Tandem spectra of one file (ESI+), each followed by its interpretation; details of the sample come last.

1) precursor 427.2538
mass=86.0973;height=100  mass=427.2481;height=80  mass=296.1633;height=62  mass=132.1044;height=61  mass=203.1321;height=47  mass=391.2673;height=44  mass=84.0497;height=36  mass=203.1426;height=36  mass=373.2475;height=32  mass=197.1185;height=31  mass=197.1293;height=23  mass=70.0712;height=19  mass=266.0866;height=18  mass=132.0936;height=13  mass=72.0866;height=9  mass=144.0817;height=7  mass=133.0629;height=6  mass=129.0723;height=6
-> C20H35N4O6+; most likely C20H34N4O6 as [M+H]+. No structure assigned. Likely class: Polypeptides. A better scan would help confirm this. (p = 0.83). Observed at 876 s.
Peak assignments: m/z 203.1426 C14H19O+; m/z 203.1321 C13H17NO+•; m/z 197.1293 C10H17N2O2+; m/z 197.1185 C11H17O3+; m/z 144.0817 C10H10N+; m/z 132.0936 C10H12+•; m/z 86.0973 C5H12N+

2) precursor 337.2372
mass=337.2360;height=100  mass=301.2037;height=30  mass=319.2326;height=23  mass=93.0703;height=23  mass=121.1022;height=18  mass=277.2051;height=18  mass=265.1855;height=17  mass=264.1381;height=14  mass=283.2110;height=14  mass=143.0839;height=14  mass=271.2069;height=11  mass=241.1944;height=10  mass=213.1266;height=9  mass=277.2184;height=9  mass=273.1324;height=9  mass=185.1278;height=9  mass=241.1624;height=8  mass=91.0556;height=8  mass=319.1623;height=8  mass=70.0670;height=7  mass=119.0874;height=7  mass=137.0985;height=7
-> Precursor loses C2H4O2 to 277.2184. Fragments with one fitting formula: 121.1022 C9H13+, 93.0703 C7H9+. No confident formula. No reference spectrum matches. Observed at 876 s.

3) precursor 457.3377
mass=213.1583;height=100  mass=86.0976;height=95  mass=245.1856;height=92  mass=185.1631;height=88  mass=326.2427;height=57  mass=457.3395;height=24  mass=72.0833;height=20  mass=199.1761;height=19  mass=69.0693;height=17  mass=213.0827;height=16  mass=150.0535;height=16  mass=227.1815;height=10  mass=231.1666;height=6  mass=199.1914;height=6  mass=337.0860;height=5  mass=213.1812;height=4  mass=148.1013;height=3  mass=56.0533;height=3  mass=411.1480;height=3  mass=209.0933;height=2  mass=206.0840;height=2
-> Fragments with one fitting formula: 86.0976 C5H12N+, 69.0693 C5H9+. Often a marker: 86.0976 (leucine or isoleucine immonium); isomers are possible. No confident formula. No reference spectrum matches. Observed at 877 s.

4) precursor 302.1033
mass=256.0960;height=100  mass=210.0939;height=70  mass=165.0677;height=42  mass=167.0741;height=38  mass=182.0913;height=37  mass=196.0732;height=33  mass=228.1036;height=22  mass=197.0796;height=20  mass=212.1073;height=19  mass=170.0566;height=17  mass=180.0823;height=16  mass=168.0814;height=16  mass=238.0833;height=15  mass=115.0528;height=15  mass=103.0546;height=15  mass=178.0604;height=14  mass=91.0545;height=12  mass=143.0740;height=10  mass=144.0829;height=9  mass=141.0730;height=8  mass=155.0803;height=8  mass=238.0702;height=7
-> Best ion formula, uncertain: C16H16NO5+. A better scan would help confirm this. (p = 0.69). Observed at 878 s.
Peak assignments: m/z 256.0960 C15H14NO3+; m/z 238.0833 C12H14O5+•; m/z 238.0702 C11H12NO5+; m/z 228.1036 C14H14NO2+; m/z 212.1073 C14H14NO+; m/z 196.0732 C10H12O4+•; m/z 180.0823 C13H10N+; m/z 170.0566 C8H10O4+•; m/z 168.0814 C12H10N+; m/z 167.0741 C12H9N+•; m/z 143.0740 C10H9N+•; m/z 103.0546 C8H7+; m/z 91.0545 C7H7+

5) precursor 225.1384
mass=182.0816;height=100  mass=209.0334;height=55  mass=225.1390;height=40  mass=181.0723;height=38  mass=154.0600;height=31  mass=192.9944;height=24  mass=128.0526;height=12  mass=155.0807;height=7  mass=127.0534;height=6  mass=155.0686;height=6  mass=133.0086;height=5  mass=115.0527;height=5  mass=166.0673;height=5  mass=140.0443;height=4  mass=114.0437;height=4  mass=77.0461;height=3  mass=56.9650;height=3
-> Composition C15H17N2+; not identified further. A better scan would help confirm this. Some main peaks are unassigned, so the spectrum may be mixed. Observed at 878 s.

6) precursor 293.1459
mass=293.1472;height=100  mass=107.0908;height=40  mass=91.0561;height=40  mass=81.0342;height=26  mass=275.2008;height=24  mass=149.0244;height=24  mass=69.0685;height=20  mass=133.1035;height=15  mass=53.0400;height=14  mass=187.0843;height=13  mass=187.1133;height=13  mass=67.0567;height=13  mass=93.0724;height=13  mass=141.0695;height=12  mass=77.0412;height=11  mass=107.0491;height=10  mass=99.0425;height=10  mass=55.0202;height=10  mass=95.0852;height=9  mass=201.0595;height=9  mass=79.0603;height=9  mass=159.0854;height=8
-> Composition C13H22N2NaO4+; not identified further. This ion alone may not settle the call. Observed at 879 s.

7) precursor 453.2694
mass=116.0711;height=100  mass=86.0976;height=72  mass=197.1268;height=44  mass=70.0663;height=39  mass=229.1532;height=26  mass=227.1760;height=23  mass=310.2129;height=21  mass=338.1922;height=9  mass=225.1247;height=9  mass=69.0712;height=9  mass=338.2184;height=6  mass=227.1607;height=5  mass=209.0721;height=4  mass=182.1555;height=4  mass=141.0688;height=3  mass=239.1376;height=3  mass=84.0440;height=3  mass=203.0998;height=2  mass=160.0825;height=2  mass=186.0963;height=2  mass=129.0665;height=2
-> C22H37N4O6+; most likely C22H36N4O6 as [M+H]+. No structure assigned. (p = 0.78). Observed at 879 s.
Peak assignments: m/z 310.2129 C16H28N3O3+; m/z 227.1760 C12H23N2O2+; m/z 225.1247 C11H17N2O3+; m/z 209.0721 C13H9N2O+; m/z 116.0711 C5H10NO2+; m/z 86.0976 C5H12N+; m/z 70.0663 C4H8N+

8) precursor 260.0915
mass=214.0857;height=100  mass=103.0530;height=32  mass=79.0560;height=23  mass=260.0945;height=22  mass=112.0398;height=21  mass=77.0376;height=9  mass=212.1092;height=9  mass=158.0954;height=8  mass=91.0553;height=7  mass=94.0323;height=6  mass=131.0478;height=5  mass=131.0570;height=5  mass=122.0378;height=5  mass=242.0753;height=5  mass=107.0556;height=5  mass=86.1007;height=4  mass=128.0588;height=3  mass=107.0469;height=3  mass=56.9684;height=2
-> C14H14NO4+; most likely C14H13NO4 as [M+H]+. No structure assigned. A better scan would help confirm this. (p = 0.90). Observed at 880 s.
Peak assignments: m/z 260.0945 precursor; m/z 214.0857 C13H12NO2+; m/z 112.0398 C5H6NO2+; m/z 91.0553 C7H7+; m/z 77.0376 C6H5+

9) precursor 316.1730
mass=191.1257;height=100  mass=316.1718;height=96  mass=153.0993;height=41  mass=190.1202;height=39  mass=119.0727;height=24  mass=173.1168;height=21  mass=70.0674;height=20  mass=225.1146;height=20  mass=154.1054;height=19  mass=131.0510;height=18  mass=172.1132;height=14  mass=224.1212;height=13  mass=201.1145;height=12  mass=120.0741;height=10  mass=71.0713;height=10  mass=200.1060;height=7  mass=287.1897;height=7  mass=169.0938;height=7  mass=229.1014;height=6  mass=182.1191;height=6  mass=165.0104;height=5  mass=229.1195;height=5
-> Best ion formula, uncertain: C18H23N2O3+. The selected precursor is its M+1 isotope peak. Observed at 880 s.

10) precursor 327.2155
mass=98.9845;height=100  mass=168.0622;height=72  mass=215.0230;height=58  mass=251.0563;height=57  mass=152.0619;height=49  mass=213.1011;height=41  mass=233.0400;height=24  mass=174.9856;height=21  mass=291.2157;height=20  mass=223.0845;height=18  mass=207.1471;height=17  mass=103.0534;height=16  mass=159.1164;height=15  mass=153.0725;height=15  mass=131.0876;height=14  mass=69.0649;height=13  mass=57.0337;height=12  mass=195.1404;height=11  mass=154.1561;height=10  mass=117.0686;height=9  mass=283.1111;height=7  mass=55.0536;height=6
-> Fragments with one fitting formula: 159.1164 C12H15+, 57.0337 C3H5O+, 55.0536 C4H7+. No confident formula. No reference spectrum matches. Observed at 880 s.

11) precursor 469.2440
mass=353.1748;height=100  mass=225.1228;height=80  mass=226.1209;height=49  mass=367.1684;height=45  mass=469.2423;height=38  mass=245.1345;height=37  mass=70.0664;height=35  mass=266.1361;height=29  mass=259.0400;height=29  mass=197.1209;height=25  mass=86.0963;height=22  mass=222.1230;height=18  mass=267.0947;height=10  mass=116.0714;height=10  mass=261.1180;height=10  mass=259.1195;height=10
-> Fragments with one fitting formula: 116.0714 C5H10NO2+, 86.0963 C5H12N+. Often a marker: 86.0963 (leucine or isoleucine immonium); isomers are possible. No confident formula. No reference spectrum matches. Observed at 882 s.

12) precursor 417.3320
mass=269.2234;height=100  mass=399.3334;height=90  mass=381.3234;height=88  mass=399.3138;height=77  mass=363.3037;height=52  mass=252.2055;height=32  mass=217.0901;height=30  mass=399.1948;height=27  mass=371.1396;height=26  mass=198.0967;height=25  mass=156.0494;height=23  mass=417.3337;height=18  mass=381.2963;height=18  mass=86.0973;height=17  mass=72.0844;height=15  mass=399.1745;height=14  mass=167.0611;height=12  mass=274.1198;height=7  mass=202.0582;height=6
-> Precursor loses 3 H2O to 363.3037. Fragments with one fitting formula: 86.0973 C5H12N+. Often a marker: 86.0973 (leucine or isoleucine immonium); isomers are possible. No confident formula. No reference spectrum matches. Observed at 883 s.

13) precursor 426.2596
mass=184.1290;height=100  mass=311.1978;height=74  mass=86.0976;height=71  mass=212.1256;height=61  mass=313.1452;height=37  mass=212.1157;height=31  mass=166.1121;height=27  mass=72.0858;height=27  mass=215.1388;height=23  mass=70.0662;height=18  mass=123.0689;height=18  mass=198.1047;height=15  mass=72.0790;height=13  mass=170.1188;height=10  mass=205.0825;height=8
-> Best ion formula, uncertain: C21H36N3O6+. A better scan would help confirm this. (p = 0.71). Observed at 883 s.
Peak assignments: m/z 311.1978 C16H27N2O4+; m/z 215.1388 C10H19N2O3+; m/z 212.1256 C6H18N3O5+; m/z 212.1157 C10H16N2O3+•; m/z 205.0825 C7H13N2O5+; m/z 198.1047 C14H14O+•; m/z 170.1188 C9H16NO2+; m/z 123.0689 C7H9NO+•; m/z 86.0976 C5H12N+; m/z 70.0662 C4H8N+

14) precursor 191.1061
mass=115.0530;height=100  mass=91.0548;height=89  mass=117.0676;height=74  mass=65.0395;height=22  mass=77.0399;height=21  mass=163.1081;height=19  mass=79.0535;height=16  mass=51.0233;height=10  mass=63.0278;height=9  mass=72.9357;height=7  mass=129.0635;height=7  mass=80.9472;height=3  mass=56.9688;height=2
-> Best ion formula, uncertain: C12H15O2+. This ion alone may not settle the call. Observed at 884 s.

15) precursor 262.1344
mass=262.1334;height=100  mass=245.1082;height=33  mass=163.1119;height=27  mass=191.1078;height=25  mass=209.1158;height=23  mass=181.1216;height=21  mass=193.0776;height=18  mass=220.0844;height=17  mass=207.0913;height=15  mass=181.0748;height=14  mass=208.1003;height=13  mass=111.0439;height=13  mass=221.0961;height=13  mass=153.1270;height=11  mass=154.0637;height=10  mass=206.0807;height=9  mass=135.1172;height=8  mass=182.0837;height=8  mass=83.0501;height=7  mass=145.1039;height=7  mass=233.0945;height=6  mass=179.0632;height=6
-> Likely calcium adduct ion: CaC13H22N2O+. (p = 0.52). Observed at 884 s.

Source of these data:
Source given for the study: vinegar
Mass spectrometer: Agilent 5977B,  TripleTOF5600
Material: commercial vinegar
Project: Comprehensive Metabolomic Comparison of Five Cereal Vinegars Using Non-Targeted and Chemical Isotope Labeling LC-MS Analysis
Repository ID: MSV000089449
